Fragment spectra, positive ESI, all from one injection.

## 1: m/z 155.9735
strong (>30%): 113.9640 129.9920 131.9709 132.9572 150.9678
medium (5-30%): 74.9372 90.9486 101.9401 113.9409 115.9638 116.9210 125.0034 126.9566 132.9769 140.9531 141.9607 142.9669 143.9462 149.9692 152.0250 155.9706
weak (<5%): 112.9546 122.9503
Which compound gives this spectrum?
Probably not a sample metabolite as such: iron adduct ion, FeC4H6NO2+. Eluted at 14.9 min.

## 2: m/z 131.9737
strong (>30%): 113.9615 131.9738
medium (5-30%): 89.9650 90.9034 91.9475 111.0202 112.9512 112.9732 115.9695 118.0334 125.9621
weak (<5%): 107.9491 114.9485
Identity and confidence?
Reads as inorganic or metal-containing ion. This scan alone may not settle the call. Eluted at 14.9 min.

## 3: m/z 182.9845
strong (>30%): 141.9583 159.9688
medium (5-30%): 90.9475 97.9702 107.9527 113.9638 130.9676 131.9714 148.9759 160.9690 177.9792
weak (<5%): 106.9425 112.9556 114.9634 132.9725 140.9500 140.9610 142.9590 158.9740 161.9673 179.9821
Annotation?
Reads as inorganic or metal-containing ion. Eluted at 14.9 min.

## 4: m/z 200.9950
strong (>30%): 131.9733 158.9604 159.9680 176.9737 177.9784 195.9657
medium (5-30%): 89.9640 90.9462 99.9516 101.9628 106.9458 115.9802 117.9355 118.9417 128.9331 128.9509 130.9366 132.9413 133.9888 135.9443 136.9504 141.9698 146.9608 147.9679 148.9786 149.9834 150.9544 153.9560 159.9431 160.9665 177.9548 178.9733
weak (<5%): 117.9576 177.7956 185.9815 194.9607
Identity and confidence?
Reads as inorganic or metal-containing ion. Eluted at 14.9 min.

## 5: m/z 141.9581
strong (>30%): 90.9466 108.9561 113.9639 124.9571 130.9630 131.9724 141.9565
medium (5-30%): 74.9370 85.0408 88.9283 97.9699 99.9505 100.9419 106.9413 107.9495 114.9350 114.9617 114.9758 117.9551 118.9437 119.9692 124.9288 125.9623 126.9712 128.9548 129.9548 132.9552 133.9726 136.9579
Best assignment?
Reads as inorganic or metal-containing ion. Eluted at 14.9 min.

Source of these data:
Organism: Citrus sinensis
Acquired on: maXis 4G
Material: leaf
Extract: ethanol (100%)
Title: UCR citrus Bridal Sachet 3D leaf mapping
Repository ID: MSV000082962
